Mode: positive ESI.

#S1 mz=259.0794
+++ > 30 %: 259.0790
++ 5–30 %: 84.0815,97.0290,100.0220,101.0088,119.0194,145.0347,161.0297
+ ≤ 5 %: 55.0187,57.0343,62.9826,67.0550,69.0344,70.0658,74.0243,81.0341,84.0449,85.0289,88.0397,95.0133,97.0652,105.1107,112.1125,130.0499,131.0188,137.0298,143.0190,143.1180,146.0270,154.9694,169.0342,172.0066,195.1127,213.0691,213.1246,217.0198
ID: Low-mass fragments fit 130.0499 C5H8NO3+, 97.0652 C6H9O+, 97.0290 C5H5O2+, 95.0133 C5H3O2+, 88.0397 C3H6NO2+, 85.0289 C4H5O2+, 84.0449 C4H6NO+, 81.0341 C5H5O+. Possible markers: 84.0449 (glutamate or glutamine fragment). No formula scored well. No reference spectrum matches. Energy setting: 27.5.

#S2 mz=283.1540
+++ > 30 %: 93.0705 [C7H9+],95.0861 [C7H11+],107.0860 [C8H11+],135.1169 [C10H15+],145.1012 [C11H13+],163.1118 [C11H15O+],227.1278 [C12H19O4+]
++ 5–30 %: 55.0551 [C4H7+],57.0343 [C3H5O+],57.0708 [C4H9+],67.0551 [C5H7+],69.0707 [C5H9+],72.0814,79.0549 [C6H7+],81.0705 [C6H9+],83.0496 [C5H7O+],83.0863 [C6H11+],89.0604 [C4H9O2+],91.0548 [C7H7+],95.0497 [C6H7O+],97.0289 [C5H5O2+],97.0652 [C6H9O+],99.0446 [C5H7O2+],105.0704 [C8H9+],107.0495 [C7H7O+],117.0704 [C9H9+],119.0859 [C9H11+],121.0651 [C8H9O+],121.1015 [C9H13+],181.1222 [C11H17O2+],283.1538 [C15H23O5+ precursor]
+ ≤ 5 %: 55.0187 [C3H3O+],81.0341,109.1014 [C8H13+],133.0860,133.1010 [C10H13+]
ID: Ion C15H23O5+, likely [M+H]+ of C15H22O5; structure open. Energy setting: 27.5.

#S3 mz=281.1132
+++ > 30 %: 120.0810 [C8H10N+]
++ 5–30 %: 72.0816 [C4H10N+],103.0547 [C8H7+]
+ ≤ 5 %: 55.0551,123.0793,281.1107 [C13H17N2O5+ precursor]
ID: Likely H-phe-asp-oh, NC(Cc1ccccc1)C(=O)NC(CC(=O)O)C(=O)O or a close isomer (C13H16N2O5, [M+H]+). Likely class: Carboxylic acids and derivatives. Energy setting: 27.5.
Chance of each structure for C13H16N2O5 [M+H]+: H-phe-asp-oh, NC(Cc1ccccc1)C(=O)NC(CC(=O)O)C(=O)O: 0.71 | other: 0.29

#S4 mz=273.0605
+++ > 30 %: 67.0551 [C5H7+],69.0343 [C4H5O+],83.0498 [C5H7O+],99.0082 [C4H3O3+],111.0444 [C6H7O2+]
++ 5–30 %: 53.0031 [C3HO+],55.0550 [C4H7+],65.0394 [C5H5+],71.0136 [C3H3O2+],85.0291 [C4H5O2+],93.0340 [C6H5O+],95.0497 [C6H7O+],117.0187 [C4H5O4+],123.0443 [C7H7O2+],129.0548 [C6H9O3+],139.0390 [C7H7O3+],157.0496 [C7H9O4+],163.0391 [C9H7O3+],209.0440 [C10H9O5+],227.0549 [C10H11O6+],273.0570
+ ≤ 5 %: 53.0394,68.9979,70.0659,87.0083 [C3H3O3+],121.0285 [C7H5O2+],135.0441 [C8H7O2+],147.0438,153.0702
ID: Ion C11H13O8+, likely [M+H]+ of C11H12O8; structure open. Energy setting: 27.5.

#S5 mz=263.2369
+++ > 30 %: 69.0706 [C5H9+],81.0706 [C6H9+],95.0861 [C7H11+],107.0858 [C8H11+],109.1016 [C8H13+],121.1014 [C9H13+],123.1171 [C9H15+],149.1327 [C11H17+],245.2267 [C18H29+],263.2371 [C18H31O+ precursor]
++ 5–30 %: 55.0550 [C4H7+],57.0706 [C4H9+],67.0550 [C5H7+],69.9088,71.0498 [C4H7O+],79.0549 [C6H7+],83.0861 [C6H11+],85.0650 [C5H9O+],91.0548 [C7H7+],93.0704 [C7H9+],97.1015 [C7H13+],99.0807 [C6H11O+],105.0704 [C8H9+],113.0965 [C7H13O+],119.0860 [C9H11+],133.1012 [C10H13+],135.1172 [C10H15+],137.1325 [C10H17+],139.1116 [C9H15O+],147.1168 [C11H15+],161.1325 [C12H17+],163.1487 [C12H19+],175.1482 [C13H19+],189.1641 [C14H21+],203.1804 [C15H23+],205.1956 [C15H25+]
ID: Composition C18H31O+; not identified further. Likely class: Fatty Acyls. Energy setting: 27.5.

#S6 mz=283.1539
+++ > 30 %: 93.0704 [C7H9+],95.0861 [C7H11+],135.1169 [C10H15+],163.1118 [C11H15O+],227.1278 [C12H19O4+]
++ 5–30 %: 55.0551 [C4H7+],57.0344 [C3H5O+],67.0550 [C5H7+],69.0706 [C5H9+],79.0549 [C6H7+],81.0706 [C6H9+],83.0497 [C5H7O+],83.0862 [C6H11+],91.0548 [C7H7+],95.0496 [C6H7O+],97.0652 [C6H9O+],105.0703 [C8H9+],107.0496 [C7H7O+],107.0860 [C8H11+],117.0702 [C9H9+],119.0860 [C9H11+],121.0653 [C8H9O+],121.1015 [C9H13+],133.1011 [C10H13+],145.1012 [C11H13+],181.1220 [C11H17O2+],283.1532 [C15H23O5+ precursor]
+ ≤ 5 %: 55.0187 [C3H3O+],97.0290 [C5H5O2+],99.0445,109.1017,125.0599,173.0963,209.1175
ID: Ion C15H23O5+, likely [M+H]+ of C15H22O5; structure open. Energy setting: 27.5.

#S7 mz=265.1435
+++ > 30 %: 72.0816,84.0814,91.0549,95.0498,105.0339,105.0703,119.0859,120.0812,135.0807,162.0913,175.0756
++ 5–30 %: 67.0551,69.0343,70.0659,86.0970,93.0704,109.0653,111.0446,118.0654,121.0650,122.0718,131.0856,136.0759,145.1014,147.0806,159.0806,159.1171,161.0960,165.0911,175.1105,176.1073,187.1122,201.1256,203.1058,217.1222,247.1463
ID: Neutral losses: C6H10O4 to 119.0859. Low-mass fragments fit 165.0911 C10H13O2+, 161.0960 C11H13O+, 159.1171 C12H15+, 145.1014 C11H13+, 135.0807 C9H11O+, 131.0856 C10H11+, 122.0718 C6H8N3+, 121.0650 C8H9O+, 120.0812 C8H10N+, 119.0859 C9H11+, 118.0654 C8H8N+, 111.0446 C6H7O2+, 109.0653 C7H9O+, 105.0703 C8H9+, 95.0498 C6H7O+, 93.0704 C7H9+, 86.0970 C5H12N+. Possible markers: 120.0812 (phenylalanine immonium), 86.0970 (leucine or isoleucine immonium). No formula scored well. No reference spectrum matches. Energy setting: 27.5.

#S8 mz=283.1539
+++ > 30 %: 93.0705 [C7H9+],95.0861 [C7H11+],135.1169 [C10H15+],163.1118 [C11H15O+],227.1278 [C12H19O4+]
++ 5–30 %: 55.0551 [C4H7+],57.0344 [C3H5O+],67.0551 [C5H7+],69.0707 [C5H9+],79.0549 [C6H7+],81.0706 [C6H9+],83.0862 [C6H11+],91.0548 [C7H7+],95.0498 [C6H7O+],97.0289 [C5H5O2+],99.0444 [C5H7O2+],105.0703 [C8H9+],107.0495 [C7H7O+],107.0860 [C8H11+],117.0701 [C9H9+],119.0858 [C9H11+],121.0651 [C8H9O+],121.1015 [C9H13+],145.1012 [C11H13+],181.1225 [C11H17O2+],283.1539 [C15H23O5+ precursor]
+ ≤ 5 %: 55.0187 [C3H3O+],81.0341,83.0499,89.0604,97.0652 [C6H9O+],125.0604 [C7H9O2+],133.1013
ID: Ion C15H23O5+, likely [M+H]+ of C15H22O5; structure open. Energy setting: 27.5.

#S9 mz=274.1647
+++ > 30 %: 70.0659 [C4H8N+],71.0499 [C4H7O+],80.0502 [C5H6N+],113.0964 [C7H13O+],123.0442 [C7H7O2+],124.0477,124.0758 [C7H10NO+],138.0913 [C8H12NO+],144.0656 [C6H10NO3+],184.0968 [C9H14NO3+],196.1330 [C11H18NO2+],228.1593 [C12H22NO3+],274.1645 [C13H24NO5+ precursor]
++ 5–30 %: 53.0392 [C4H5+],55.0551 [C4H7+],61.0292 [C2H5O2+],67.0549 [C5H7+],68.0501 [C4H6N+],79.0549 [C6H7+],81.0705 [C6H9+],82.0658 [C5H8N+],84.0449 [C4H6NO+],96.0813 [C6H10N+],97.0650 [C6H9O+],100.0763 [C5H10NO+],106.0655 [C7H8N+],108.0811 [C7H10N+],116.0706 [C5H10NO2+],122.0967 [C8H12N+],128.0708 [C6H10NO2+],142.0863 [C7H12NO2+],150.1277 [C10H16N+],154.0862 [C8H12NO2+],164.0423,170.0812 [C8H12NO3+]
+ ≤ 5 %: 99.0443 [C5H7O2+]
ID: Ion C13H24NO5+, likely [M+H]+ of C13H23NO5; structure open. Energy setting: 27.5.

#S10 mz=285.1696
+++ > 30 %: 55.0551 [C4H7+],57.0344 [C3H5O+],67.0550 [C5H7+],79.0549 [C6H7+],81.0342 [C5H5O+],81.0705 [C6H9+],83.0863 [C6H11+],85.0290 [C4H5O2+],91.0548 [C7H7+],95.0497 [C6H7O+],105.0704 [C8H9+],119.0860 [C9H11+],147.1169 [C11H15+],175.1118 [C12H15O+],193.1224 [C12H17O2+],211.1331 [C12H19O3+],285.1685 [C15H25O5+ precursor]
++ 5–30 %: 69.0707 [C5H9+],71.0499 [C4H7O+],83.0499 [C5H7O+],93.0704 [C7H9+],95.0861 [C7H11+],97.0653 [C6H9O+],107.0494 [C7H7O+],107.0859 [C8H11+],111.0810 [C7H11O+],121.1014 [C9H13+],123.1168 [C9H15+],129.0701 [C10H9+],131.0854 [C10H11+],133.1017 [C10H13+],149.0963 [C10H13O+],157.1017 [C12H13+],165.1275 [C11H17O+],225.0916,253.0862
ID: Ion C15H25O5+, likely [M+H]+ of C15H24O5; structure open. Likely class: Fatty Acyls. Energy setting: 27.5.
Chance of each structure for C15H24O5 [M+H]+: O=C(CCCCCCCc1ccco1)OCC(O)CO (in silico): 0.11 | CCC=CCC1C(=O)CCC1CC(=O)OCC(O)CO: 0.10 | other: 0.79

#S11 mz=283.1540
+++ > 30 %: 79.0549 [C6H7+],93.0705 [C7H9+],95.0861 [C7H11+],107.0859 [C8H11+],135.1169 [C10H15+],145.1012 [C11H13+],163.1118 [C11H15O+],227.1278 [C12H19O4+]
++ 5–30 %: 55.0551 [C4H7+],57.0344 [C3H5O+],67.0550 [C5H7+],69.0706 [C5H9+],81.0706 [C6H9+],83.0498 [C5H7O+],83.0862 [C6H11+],91.0549 [C7H7+],95.0498 [C6H7O+],97.0288 [C5H5O2+],99.0445 [C5H7O2+],105.0704 [C8H9+],107.0496 [C7H7O+],117.0702 [C9H9+],119.0859 [C9H11+],121.0651 [C8H9O+],121.1015 [C9H13+],181.1227 [C11H17O2+],283.1538 [C15H23O5+ precursor]
+ ≤ 5 %: 53.0394,55.0188 [C3H3O+],71.0498,81.0343 [C5H5O+],97.0655 [C6H9O+],109.1016,133.1013
ID: Ion C15H23O5+, likely [M+H]+ of C15H22O5; structure open. Energy setting: 27.5.

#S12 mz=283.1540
+++ > 30 %: 79.0550 [C6H7+],93.0705 [C7H9+],95.0861 [C7H11+],107.0860 [C8H11+],135.1170 [C10H15+],145.1013 [C11H13+],163.1119 [C11H15O+],227.1279 [C12H19O4+]
++ 5–30 %: 55.0551 [C4H7+],57.0344 [C3H5O+],67.0551 [C5H7+],69.0707 [C5H9+],81.0706 [C6H9+],83.0499 [C5H7O+],83.0862 [C6H11+],91.0548 [C7H7+],95.0496 [C6H7O+],97.0654 [C6H9O+],105.0703 [C8H9+],107.0496 [C7H7O+],117.0703 [C9H9+],119.0859 [C9H11+],121.0652 [C8H9O+],121.1014 [C9H13+],181.1223 [C11H17O2+],283.1541 [C15H23O5+ precursor]
+ ≤ 5 %: 55.0188 [C3H3O+],81.0342 [C5H5O+],97.0291 [C5H5O2+],99.0446,125.0602,130.0779,131.0858,133.1013,135.0806,209.1177
ID: Ion C15H23O5+, likely [M+H]+ of C15H22O5; structure open. Energy setting: 27.5.

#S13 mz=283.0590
+++ > 30 %: 165.0184 [C8H5O4+],283.0600 [C16H11O5+ precursor]
++ 5–30 %: 121.0287 [C7H5O2+],141.0183 [C6H5O4+],183.0289 [C8H7O5+]
+ ≤ 5 %: 55.0187 [C3H3O+],68.9979,119.0494 [C8H7O+],123.0079,137.0234 [C7H5O3+]
ID: Tentative composition C16H11O5+. Energy setting: 27.5.

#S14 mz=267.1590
+++ > 30 %: 81.0342 [C5H5O+],267.1591 [C15H23O4+ precursor]
++ 5–30 %: 55.0552 [C4H7+],57.0344 [C3H5O+],67.0551 [C5H7+],79.0549 [C6H7+],81.0705 [C6H9+],83.0498 [C5H7O+],83.0862 [C6H11+],91.0548 [C7H7+],93.0704 [C7H9+],95.0497 [C6H7O+],95.0862 [C7H11+],105.0703 [C8H9+],107.0496 [C7H7O+],111.0810 [C7H11O+],119.0859 [C9H11+],121.1015 [C9H13+],129.0700 [C10H9+],131.0859 [C10H11+],147.1169 [C11H15+],157.1015 [C12H13+],175.1118 [C12H15O+],193.1225 [C12H17O2+]
+ ≤ 5 %: 53.0395 [C4H5+],107.0859,109.0652,133.1014 [C10H13+],149.0959,165.1275
ID: Ion C15H23O4+, likely [M+H]+ of C15H22O4; structure open. Energy setting: 27.5.
Chance of each structure for C15H22O4 [M+H]+: O=C(CCCCCCCc1ccco1)OCC1CO1 (in silico): 0.14 | other: 0.86

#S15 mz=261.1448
+++ > 30 %: 86.0971 [C5H12N+]
++ 5–30 %: 84.0451 [C4H6NO+],84.0815 [C5H10N+],124.0760 [C7H10NO+],130.0503 [C5H8NO3+],148.0606 [C5H10NO4+],261.1446 [C11H21N2O5+ precursor]
+ ≤ 5 %: 69.0706 [C5H9+],102.0554 [C4H8NO2+],172.0428
ID: Likely Leu-Glu, CC(C)CC(N)C(=O)NC(CCC(=O)O)C(=O)O or a close isomer (C11H20N2O5, [M+H]+). Likely class: Carboxylic acids and derivatives. Energy setting: 27.5.
Chance of each structure for C11H20N2O5 [M+H]+: Isoleucylglutamate, CCC(C)C(N)C(=O)NC(CCC(=O)O)C(=O)O: 0.16 | Leu-Glu, CC(C)CC(N)C(=O)NC(CCC(=O)O)C(=O)O: 0.08 | other: 0.76

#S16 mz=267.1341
+++ > 30 %: 84.0451 [C4H6NO+],121.0651 [C8H9O+],138.0915 [C8H12NO+]
++ 5–30 %: 93.0705 [C7H9+],130.0500 [C5H8NO3+],176.0343,204.1021 [C12H14NO2+],250.1076 [C13H16NO4+],267.1342 [C13H19N2O4+ precursor]
+ ≤ 5 %: 91.0548 [C7H7+ benzyl/tropylium],103.0549 [C8H7+],221.1287 [C12H17N2O2+]
ID: Likely gamma-glutamyltyramine, NC(CCC(=O)NCCc1ccc(O)cc1)C(=O)O (C13H18N2O4, [M+H]+). Likely class: Carboxylic acids and derivatives. Energy setting: 27.5.
Chance of each structure for C13H18N2O4 [M+H]+: gamma-glutamyltyramine, NC(CCC(=O)NCCc1ccc(O)cc1)C(=O)O: 0.71 | NC(=O)CCC(NCCc1ccc(O)cc1)C(=O)O: 0.03 | other: 0.26

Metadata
Study organism: Tamarindus indica
MS platform: Q Exactive
Study: Reference metabolome of Tamarindus indica, several tissues, redundant spectra removed
